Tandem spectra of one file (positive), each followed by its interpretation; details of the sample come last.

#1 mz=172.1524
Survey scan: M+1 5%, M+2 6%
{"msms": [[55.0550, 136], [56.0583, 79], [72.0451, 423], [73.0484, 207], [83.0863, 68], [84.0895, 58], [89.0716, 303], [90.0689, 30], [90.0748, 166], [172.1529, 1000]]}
Likely formula C9H18N2O ([M+H]+, ion C9H19N2O+). The selected precursor is its M+1 isotope peak. Estimated probability 0.85. RT 3.0 min.

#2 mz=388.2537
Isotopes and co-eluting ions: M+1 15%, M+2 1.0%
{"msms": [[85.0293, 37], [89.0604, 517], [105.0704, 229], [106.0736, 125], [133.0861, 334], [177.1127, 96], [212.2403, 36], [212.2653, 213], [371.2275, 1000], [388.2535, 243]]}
[M+NH4]+ of C16H34O9, probably Octaethylene glycol, OCCOCCOCCOCCOCCOCCOCCOCCO. Estimated probability 0.89. RT 3.1 min.
Peak assignments: m/z 89.0604 C4H9O2+; m/z 105.0704 C8H9+; m/z 133.0861 C6H13O3+; m/z 177.1127 C8H17O4+; m/z 371.2275 C16H35O9+; m/z 388.2535 C16H38NO9+ (precursor)
Possible structures for C16H34O9 [M+NH4]+ (probability): Octaethylene glycol, OCCOCCOCCOCCOCCOCCOCCOCCO, p=89%; not listed, p=11%

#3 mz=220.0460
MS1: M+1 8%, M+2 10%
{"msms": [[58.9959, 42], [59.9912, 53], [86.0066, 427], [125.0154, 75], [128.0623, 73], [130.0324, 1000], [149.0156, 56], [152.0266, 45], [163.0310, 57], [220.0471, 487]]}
Tentative composition C8H14NO2S2+. Estimated probability 0.67. RT 2.9 min.
Peak assignments: m/z 58.9959 C2H3S+; m/z 59.9912 CH2NS+; m/z 86.0066 C3H4NS+; m/z 130.0324 C5H8NOS+; m/z 220.0471 C8H14NO2S2+ (precursor)
Possible structures for C8H13NO2S2 [M+H]+ (probability): 2-oxopropyl morpholine-4-carbodithioate, CC(=O)CSC(=S)N1CCOCC1, p=37%; not listed, p=63%

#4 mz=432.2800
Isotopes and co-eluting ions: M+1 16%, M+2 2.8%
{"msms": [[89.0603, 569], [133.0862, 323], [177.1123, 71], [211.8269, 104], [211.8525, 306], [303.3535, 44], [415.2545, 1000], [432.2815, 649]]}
[M+NH4]+ of C18H38O10, probably Nonaethylene glycol, OCCOCCOCCOCCOCCOCCOCCOCCOCCO. Likely class: Organooxygen compounds. Estimated probability 0.83. RT 3.1 min.
Peak assignments: m/z 89.0603 C4H9O2+; m/z 133.0862 C6H13O3+; m/z 177.1123 C8H17O4+; m/z 415.2545 C18H39O10+; m/z 432.2815 C18H42NO10+ (precursor)
Possible structures for C18H38O10 [M+NH4]+ (probability): Nonaethylene glycol, OCCOCCOCCOCCOCCOCCOCCOCCOCCO, p=83%; not listed, p=17%

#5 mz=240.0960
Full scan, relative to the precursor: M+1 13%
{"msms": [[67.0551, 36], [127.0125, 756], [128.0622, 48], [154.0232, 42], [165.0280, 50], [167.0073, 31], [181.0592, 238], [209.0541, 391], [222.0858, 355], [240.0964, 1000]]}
Composition C13H17ClNO+; not identified further. The selected precursor is its M+2 isotope peak. RT 2.9 min.

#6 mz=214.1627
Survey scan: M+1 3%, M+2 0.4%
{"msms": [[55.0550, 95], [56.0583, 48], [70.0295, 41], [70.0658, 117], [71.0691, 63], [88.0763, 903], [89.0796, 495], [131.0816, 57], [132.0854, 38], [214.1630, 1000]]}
Likely formula C11H20N2O2 ([M+H]+, ion C11H21N2O2+). Likely class: Oxazinanes. The selected precursor is its M+1 isotope peak. Estimated probability 0.92. RT 3.0 min.

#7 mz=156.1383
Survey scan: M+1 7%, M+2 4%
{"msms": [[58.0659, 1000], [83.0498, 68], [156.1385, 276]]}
[M+H]+ of C9H17NO, probably Triacetonamine, CC1(C)CC(=O)CC(C)(C)N1. Likely class: Piperidines. Estimated probability 0.86. RT 3.2 min.
Peak assignments: m/z 58.0659 C3H8N+; m/z 83.0498 C5H7O+; m/z 156.1385 C9H18NO+ (precursor)
Possible structures for C9H17NO [M+H]+ (probability): Triacetonamine, CC1(C)CC(=O)CC(C)(C)N1, p=86%; not listed, p=14%

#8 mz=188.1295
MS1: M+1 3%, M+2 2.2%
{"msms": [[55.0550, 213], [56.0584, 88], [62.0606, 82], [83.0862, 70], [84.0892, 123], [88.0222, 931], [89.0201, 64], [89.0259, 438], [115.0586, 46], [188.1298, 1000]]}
[M+H]+ of C9H18N2S, probably 3-cyclohexyl-1,1-dimethylthiourea, CN(C)C(=S)NC1CCCCC1. The selected precursor is its M+1 isotope peak. Estimated probability 0.73. RT 2.9 min.

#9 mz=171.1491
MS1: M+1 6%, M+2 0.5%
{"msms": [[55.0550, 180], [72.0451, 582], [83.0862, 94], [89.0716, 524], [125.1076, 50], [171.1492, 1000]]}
Likely formula C9H18N2O ([M+H]+, ion C9H19N2O+). Estimated probability 0.89. RT 2.9 min.
Peak assignments: m/z 55.0550 C4H7+; m/z 72.0451 C3H6NO+; m/z 83.0862 C6H11+; m/z 89.0716 C3H9N2O+; m/z 125.1076 C7H13N2+; m/z 171.1492 C9H19N2O+ (precursor)
Possible structures for C9H18N2O [M+H]+ (probability): 3-Cyclohexyl-1,1-dimethylurea, CN(C)C(=O)NC1CCCCC1, p=14%; not listed, p=86%

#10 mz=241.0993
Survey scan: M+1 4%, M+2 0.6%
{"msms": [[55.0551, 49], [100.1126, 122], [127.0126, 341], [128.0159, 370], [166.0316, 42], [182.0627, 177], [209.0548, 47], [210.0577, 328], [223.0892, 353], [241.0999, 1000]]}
Probably not a sample metabolite as such: iron adduct ion, FeC10H21N2O+. Estimated probability 0.90. RT 2.9 min.

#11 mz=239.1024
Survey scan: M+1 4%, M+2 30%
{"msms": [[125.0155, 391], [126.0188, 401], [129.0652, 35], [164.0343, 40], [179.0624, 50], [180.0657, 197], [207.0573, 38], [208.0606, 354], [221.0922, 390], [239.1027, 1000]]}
Composition C13H17ClNO+; not identified further. The selected precursor is its M+1 isotope peak. RT 2.9 min.

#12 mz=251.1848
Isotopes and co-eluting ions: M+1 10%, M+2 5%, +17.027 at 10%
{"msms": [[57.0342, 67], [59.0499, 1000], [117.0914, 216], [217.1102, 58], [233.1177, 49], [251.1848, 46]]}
[M+H]+ of C12H26O5; best candidate, uncertain: Tetrapropylene glycol, CC(O)COC(C)COC(C)COC(C)CO. Likely class: Organooxygen compounds. Estimated probability 0.52. RT 3.0 min.
Peak assignments: m/z 57.0342 C3H5O+; m/z 59.0499 C3H7O+; m/z 117.0914 C6H13O2+; m/z 251.1848 C12H27O5+ (precursor)
Possible structures for C12H26O5 [M+H]+ (probability): Tetrapropylene glycol, CC(O)COC(C)COC(C)COC(C)CO, p=52%; CC(O)COCC(C)OC(C)COCC(C)O, p=7%; 1-[2-[2-(2-hydroxypropoxy)propoxy]propoxy]propan-2-ol, CC(O)COCC(C)OCC(C)OCC(C)O, p=6%; 3-[3-[3-(3-hydroxypropoxy)propoxy]propoxy]propan-1-ol, OCCCOCCCOCCCOCCCO, p=4%; not listed, p=31%

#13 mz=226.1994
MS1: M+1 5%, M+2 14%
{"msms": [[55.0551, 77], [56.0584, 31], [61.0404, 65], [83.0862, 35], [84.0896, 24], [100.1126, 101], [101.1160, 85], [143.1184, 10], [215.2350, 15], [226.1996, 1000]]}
[M+H]+ of C13H24N2O: Dicyclohexylurea, O=C(NC1CCCCC1)NC1CCCCC1. Likely class: Organic carbonic acids and derivatives. The selected precursor is its M+1 isotope peak. Estimated probability 0.93. RT 2.9 min.

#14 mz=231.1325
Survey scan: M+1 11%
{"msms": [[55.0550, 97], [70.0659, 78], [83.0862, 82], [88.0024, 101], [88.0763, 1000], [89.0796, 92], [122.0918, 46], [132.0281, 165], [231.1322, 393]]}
[M+H]+ of C11H20N2OS; best candidate, uncertain: N-cyclohexylmorpholine-4-carbothioamide, S=C(NC1CCCCC1)N1CCOCC1. The selected precursor is its M+2 isotope peak. Estimated probability 0.59. RT 2.9 min.

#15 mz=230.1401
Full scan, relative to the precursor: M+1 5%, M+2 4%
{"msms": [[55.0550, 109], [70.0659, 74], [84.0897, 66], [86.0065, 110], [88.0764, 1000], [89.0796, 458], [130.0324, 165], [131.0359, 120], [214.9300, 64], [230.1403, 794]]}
[M+H]+ of C11H20N2OS; best candidate, uncertain: N-cyclohexylmorpholine-4-carbothioamide, S=C(NC1CCCCC1)N1CCOCC1. Likely class: Oxazinanes. The selected precursor is its M+1 isotope peak. Estimated probability 0.70. RT 2.8 min.

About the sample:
Organism: Mus musculus
Mass spectrometer: Thermo Q Exactive HF hybrid Orbitrap
Method: HILIC; SeQuant ZIC-pHILIC (150 x 2.1mm, 5um)
Health: normal control
Extract: 80% methanol
Treatment: vehicle (PBS)
Time: postnatal day 10
Material: Retina
Strain: C57BL/6J
Title: Postnatal hyperglycemia alters amino acid profile in retinas
